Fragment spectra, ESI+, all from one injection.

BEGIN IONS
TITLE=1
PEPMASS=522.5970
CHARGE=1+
57.069 16 C4H9+
58.065 2 C3H8N+
58.073 3
69.071 2
71.086 12 C5H11+
87.044 5
89.060 3
95.084 3
135.080 3
163.110 2
177.110 3
184.071 3
214.158 2
270.314 22 C18H40N+
298.346 12 C20H44N+
299.350 2
396.357 2
522.598 100 precursor
END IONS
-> The ion is C36H76N+. This scan alone may not settle the call. (p = 0.94). Retention time: 544 s.

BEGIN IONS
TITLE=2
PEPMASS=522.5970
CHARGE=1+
55.053 29
57.070 100 C4H9+
58.066 68 C3H8N+
71.085 30 C5H11+
83.083 12
85.101 9 C6H13+
119.085 7
160.083 7
184.112 16
185.123 12
244.123 9
268.296 7
270.317 25 C18H40N+
271.318 7
298.347 27 C20H44N+
312.268 6
395.346 7
522.590 6
END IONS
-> Tentatively hexadecyl-dimethyl-octadecylazanium, CCCCCCCCCCCCCCCCCC[N+](C)(C)CCCCCCCCCCCCCCCC or a related isomer (C36H76N, [M]+). Class: Organonitrogen compounds. (p = 0.50). Retention time: 544 s.
Ranked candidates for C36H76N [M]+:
hexadecyl-dimethyl-octadecylazanium, CCCCCCCCCCCCCCCCCC[N+](C)(C)CCCCCCCCCCCCCCCC, p=42%
other, p=58%

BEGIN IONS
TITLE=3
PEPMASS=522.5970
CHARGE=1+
57.070 11 C4H9+
58.066 14 C3H8N+
71.085 4 C5H11+
84.087 2
85.101 6 C6H13+
89.059 2
101.059 3
123.116 3
174.126 3
268.301 5 C18H38N+
270.315 5 C18H40N+
271.315 3
280.817 2
296.329 3
298.347 16 C20H44N+
299.348 4
401.349 2
522.596 100 precursor
END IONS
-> The ion is C36H76N+. This scan alone may not settle the call. (p = 0.95). Retention time: 546 s.
Ranked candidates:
hexadecyl-dimethyl-octadecylazanium, CCCCCCCCCCCCCCCCCC[N+](C)(C)CCCCCCCCCCCCCCCC as [M]+, p=13%
N,N-Didodecyl-1-dodecanamine, CCCCCCCCCCCCN(CCCCCCCCCCCC)CCCCCCCCCCCC as [M+H]+, p=4%
hexadecyl-dimethyl-octadecan-2-ylazanium, CCCCCCCCCCCCCCCCC(C)[N+](C)(C)CCCCCCCCCCCCCCCC as [M]+, p=4%
other, p=79%

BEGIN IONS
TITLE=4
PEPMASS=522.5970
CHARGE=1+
57.070 100 C4H9+
58.066 40 C3H8N+
68.056 4
69.062 6
70.074 5
71.085 14 C5H11+
85.100 13 C6H13+
121.100 8
143.087 8
174.126 8
200.145 4
202.157 7
269.302 5
270.313 13
296.327 7
298.346 11 C20H44N+
506.562 5
522.598 10 precursor
END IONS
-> The ion is C36H76N+. This scan alone may not settle the call. (p = 0.94). Retention time: 546 s.
Ranked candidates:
hexadecyl-dimethyl-octadecylazanium, CCCCCCCCCCCCCCCCCC[N+](C)(C)CCCCCCCCCCCCCCCC as [M]+, p=12%
N,N-Didodecyl-1-dodecanamine, CCCCCCCCCCCCN(CCCCCCCCCCCC)CCCCCCCCCCCC as [M+H]+, p=4%
hexadecyl-dimethyl-octadecan-2-ylazanium, CCCCCCCCCCCCCCCCC(C)[N+](C)(C)CCCCCCCCCCCCCCCC as [M]+, p=4%
other, p=80%

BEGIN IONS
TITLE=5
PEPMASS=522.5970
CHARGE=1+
57.070 100 C4H9+
58.065 73 C3H8N+
69.069 21
71.085 19 C5H11+
85.101 15 C6H13+
89.060 18
105.069 7
134.096 7
162.125 6
228.177 7
229.181 4
243.193 7
245.213 4
270.314 13 C18H40N+
271.317 15
298.345 25
299.350 10
383.346 6
END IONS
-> The ion is C36H76N+. This scan alone may not settle the call. (p = 0.95). Retention time: 547 s.
Ranked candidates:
hexadecyl-dimethyl-octadecylazanium, CCCCCCCCCCCCCCCCCC[N+](C)(C)CCCCCCCCCCCCCCCC as [M]+, p=13%
N,N-Didodecyl-1-dodecanamine, CCCCCCCCCCCCN(CCCCCCCCCCCC)CCCCCCCCCCCC as [M+H]+, p=4%
hexadecyl-dimethyl-octadecan-2-ylazanium, CCCCCCCCCCCCCCCCC(C)[N+](C)(C)CCCCCCCCCCCCCCCC as [M]+, p=4%
other, p=79%

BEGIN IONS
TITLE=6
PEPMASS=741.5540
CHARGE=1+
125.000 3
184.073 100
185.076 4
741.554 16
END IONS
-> Best ion formula, uncertain: C41H78N2O7P+. Another ion of the same compound would help confirm this. (p = 0.81). Retention time: 547 s.

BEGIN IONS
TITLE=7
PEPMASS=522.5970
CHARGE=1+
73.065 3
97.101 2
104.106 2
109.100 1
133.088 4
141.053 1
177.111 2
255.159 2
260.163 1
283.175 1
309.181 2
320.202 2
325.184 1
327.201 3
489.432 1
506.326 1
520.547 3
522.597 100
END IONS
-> The ion is C36H76N+. This scan alone may not settle the call. Retention time: 548 s.

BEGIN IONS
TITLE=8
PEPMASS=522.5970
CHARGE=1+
57.069 13 C4H9+
58.065 5 C3H8N+
60.044 3
67.053 2
71.087 4
85.100 3 C6H13+
86.098 3
87.081 3
145.102 2
239.146 1
270.315 17 C18H40N+
271.314 3
286.339 4
298.347 8 C20H44N+
299.349 6
367.804 1
522.597 100 precursor
END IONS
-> The ion is C36H76N+. This scan alone may not settle the call. (p = 0.95). Retention time: 548 s.

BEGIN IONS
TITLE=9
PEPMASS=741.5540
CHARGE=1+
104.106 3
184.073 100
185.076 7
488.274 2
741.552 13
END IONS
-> Best ion formula, uncertain: C41H78N2O7P+. Another ion of the same compound would help confirm this. (p = 0.75). Retention time: 550 s.

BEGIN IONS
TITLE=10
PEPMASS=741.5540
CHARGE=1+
60.080 17 C3H10N+
71.048 2
71.074 3
80.974 2
83.049 2
85.029 5
86.096 64 C5H12N+
87.100 5
98.983 8 H4O4P+
104.106 13 C5H14NO+
121.100 5
125.000 32 C2H6O4P+
126.004 2
132.100 4
144.097 2
166.064 4
184.073 100
185.076 16
END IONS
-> Best ion formula, uncertain: C41H78N2O7P+. Another ion of the same compound would help confirm this. (p = 0.61). Retention time: 550 s.

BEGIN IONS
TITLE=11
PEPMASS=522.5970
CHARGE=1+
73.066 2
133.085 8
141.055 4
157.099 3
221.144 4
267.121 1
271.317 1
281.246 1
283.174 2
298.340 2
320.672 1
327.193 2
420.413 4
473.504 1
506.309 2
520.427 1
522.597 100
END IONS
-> The ion is C36H76N+. This scan alone may not settle the call. Retention time: 550 s.

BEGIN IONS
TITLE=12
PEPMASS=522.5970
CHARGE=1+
56.057 9
57.070 100 C4H9+
58.065 36 C3H8N+
71.085 17 C5H11+
72.089 7
85.101 8 C6H13+
96.089 7
97.064 12
120.088 11
137.058 6
162.094 7
186.123 7
214.159 8
270.313 12
298.247 10
298.348 10 C20H44N+
299.350 13
338.283 6
END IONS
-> The ion is C36H76N+. This scan alone may not settle the call. (p = 0.95). Retention time: 550 s.
Ranked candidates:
hexadecyl-dimethyl-octadecylazanium, CCCCCCCCCCCCCCCCCC[N+](C)(C)CCCCCCCCCCCCCCCC as [M]+, p=13%
N,N-Didodecyl-1-dodecanamine, CCCCCCCCCCCCN(CCCCCCCCCCCC)CCCCCCCCCCCC as [M+H]+, p=4%
hexadecyl-dimethyl-octadecan-2-ylazanium, CCCCCCCCCCCCCCCCC(C)[N+](C)(C)CCCCCCCCCCCCCCCC as [M]+, p=4%
other, p=79%

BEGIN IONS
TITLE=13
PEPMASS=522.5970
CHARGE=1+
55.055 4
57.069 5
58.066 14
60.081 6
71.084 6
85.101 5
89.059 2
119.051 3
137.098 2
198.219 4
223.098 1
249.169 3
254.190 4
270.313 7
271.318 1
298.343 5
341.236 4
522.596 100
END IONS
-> The ion is C36H76N+. This scan alone may not settle the call. Retention time: 552 s.

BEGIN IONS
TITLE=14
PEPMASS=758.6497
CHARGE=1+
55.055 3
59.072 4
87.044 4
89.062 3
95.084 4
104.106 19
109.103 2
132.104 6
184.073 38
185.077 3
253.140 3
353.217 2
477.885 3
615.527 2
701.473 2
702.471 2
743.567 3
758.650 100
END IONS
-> Low-mass fragments fit 104.106 C5H14NO+, 87.044 C4H7O2+, 55.055 C4H7+. Commonly read as 104.106 (choline), though other structures fit. Retention time: 552 s.

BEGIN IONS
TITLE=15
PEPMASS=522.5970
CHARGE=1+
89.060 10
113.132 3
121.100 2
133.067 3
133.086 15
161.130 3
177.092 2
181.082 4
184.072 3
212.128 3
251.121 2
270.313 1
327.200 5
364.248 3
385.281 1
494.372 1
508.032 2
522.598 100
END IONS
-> Best ion formula, uncertain: C36H76N+. Retention time: 553 s.

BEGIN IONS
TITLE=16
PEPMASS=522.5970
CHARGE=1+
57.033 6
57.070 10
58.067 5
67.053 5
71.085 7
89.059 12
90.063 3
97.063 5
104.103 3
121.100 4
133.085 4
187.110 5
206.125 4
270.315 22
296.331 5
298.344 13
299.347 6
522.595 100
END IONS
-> The ion is C36H76N+. Retention time: 553 s.

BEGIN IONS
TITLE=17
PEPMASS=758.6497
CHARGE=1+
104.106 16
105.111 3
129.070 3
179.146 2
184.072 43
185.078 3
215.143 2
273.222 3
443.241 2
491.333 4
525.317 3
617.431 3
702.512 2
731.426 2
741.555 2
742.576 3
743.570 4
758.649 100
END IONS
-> Low-mass fragments fit 129.070 C10H9+, 104.106 C5H14NO+. Commonly read as 104.106 (choline), though other structures fit. Retention time: 554 s.

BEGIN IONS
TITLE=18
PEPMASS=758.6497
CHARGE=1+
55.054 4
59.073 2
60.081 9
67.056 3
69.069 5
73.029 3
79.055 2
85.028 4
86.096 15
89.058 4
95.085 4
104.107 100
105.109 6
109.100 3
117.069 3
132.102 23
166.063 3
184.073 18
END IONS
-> Tentative formulas, best first: C44H88NO8+ 0.82. Top candidate: [M+H]+ of C44H87NO8. If C44H88NO8+: fragments: 132.102 C6H14NO2+, 104.107 C5H14NO+, 95.085 C7H11+, 86.096 C5H12N+, 85.028 C4H5O2+, 69.069 C5H9+, 60.081 C3H10N+, 55.054 C4H7+. Retention time: 554 s.

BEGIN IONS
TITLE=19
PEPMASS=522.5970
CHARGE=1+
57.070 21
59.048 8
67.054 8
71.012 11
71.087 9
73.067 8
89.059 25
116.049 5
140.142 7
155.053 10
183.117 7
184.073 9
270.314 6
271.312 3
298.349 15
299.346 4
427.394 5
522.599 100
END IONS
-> Low-mass fragments fit 116.049 C8H6N+, 67.054 C5H7+, 57.070 C4H9+. Retention time: 554 s.

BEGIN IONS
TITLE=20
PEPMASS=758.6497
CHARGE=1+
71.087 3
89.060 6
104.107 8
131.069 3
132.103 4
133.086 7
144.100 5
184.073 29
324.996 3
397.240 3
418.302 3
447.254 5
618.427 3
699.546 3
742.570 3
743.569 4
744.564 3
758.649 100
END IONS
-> Low-mass fragments fit 132.103 C6H14NO2+, 104.107 C5H14NO+, 89.060 C4H9O2+. Commonly read as 104.107 (choline), 89.060 (polyethylene glycol unit), though other structures fit. Retention time: 555 s.

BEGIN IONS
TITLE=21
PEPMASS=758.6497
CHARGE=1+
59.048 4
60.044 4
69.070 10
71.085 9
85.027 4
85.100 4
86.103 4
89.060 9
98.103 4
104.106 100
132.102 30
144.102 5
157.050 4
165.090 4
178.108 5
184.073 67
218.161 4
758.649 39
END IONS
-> Low-mass fragments fit 104.106 C5H14NO+, 89.060 C4H9O2+, 71.085 C5H11+, 69.070 C5H9+. Commonly read as 104.106 (choline), though other structures fit. Retention time: 555 s.

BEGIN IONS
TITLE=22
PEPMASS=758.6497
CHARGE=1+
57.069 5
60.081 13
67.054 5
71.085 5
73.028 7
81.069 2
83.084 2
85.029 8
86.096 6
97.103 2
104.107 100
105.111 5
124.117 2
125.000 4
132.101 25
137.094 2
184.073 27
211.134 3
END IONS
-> Tentative formulas, best first: C44H88NO8+ 0.82. Top candidate: [M+H]+ of C44H87NO8. If C44H88NO8+: main product ions: 132.101 C6H14NO2+, 104.107 C5H14NO+, 86.096 C5H12N+, 85.029 C4H5O2+, 73.028 C3H5O2+, 71.085 C5H11+, 67.054 C5H7+, 60.081 C3H10N+, 57.069 C4H9+. Retention time: 555 s.

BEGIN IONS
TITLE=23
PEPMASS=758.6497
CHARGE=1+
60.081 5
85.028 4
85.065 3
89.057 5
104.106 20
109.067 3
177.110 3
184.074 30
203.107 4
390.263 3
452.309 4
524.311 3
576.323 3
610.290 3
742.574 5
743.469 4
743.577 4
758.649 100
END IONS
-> Low-mass fragments fit 104.106 C5H14NO+, 85.065 C5H9O+, 85.028 C4H5O2+, 60.081 C3H10N+. Commonly read as 104.106 (choline), though other structures fit. Retention time: 556 s.

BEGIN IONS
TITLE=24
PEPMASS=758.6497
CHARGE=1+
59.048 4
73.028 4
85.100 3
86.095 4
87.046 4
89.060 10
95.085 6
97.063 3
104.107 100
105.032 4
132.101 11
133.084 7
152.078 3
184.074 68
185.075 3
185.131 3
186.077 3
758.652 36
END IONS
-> Low-mass fragments fit 104.107 C5H14NO+, 89.060 C4H9O2+. Commonly read as 104.107 (choline), though other structures fit. Retention time: 556 s.

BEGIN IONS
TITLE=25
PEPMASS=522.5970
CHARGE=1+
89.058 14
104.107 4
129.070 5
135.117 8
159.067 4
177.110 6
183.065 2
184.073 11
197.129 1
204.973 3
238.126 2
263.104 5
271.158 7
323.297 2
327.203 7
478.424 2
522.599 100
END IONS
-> Low-mass fragments fit 135.117 C10H15+, 129.070 C10H9+, 104.107 C5H14NO+. Commonly read as 104.107 (choline), though other structures fit. Retention time: 556 s.

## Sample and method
Sample origin: Tunicata
Mass spectrometer: 6545 Q-TOF LC/MS
Preparation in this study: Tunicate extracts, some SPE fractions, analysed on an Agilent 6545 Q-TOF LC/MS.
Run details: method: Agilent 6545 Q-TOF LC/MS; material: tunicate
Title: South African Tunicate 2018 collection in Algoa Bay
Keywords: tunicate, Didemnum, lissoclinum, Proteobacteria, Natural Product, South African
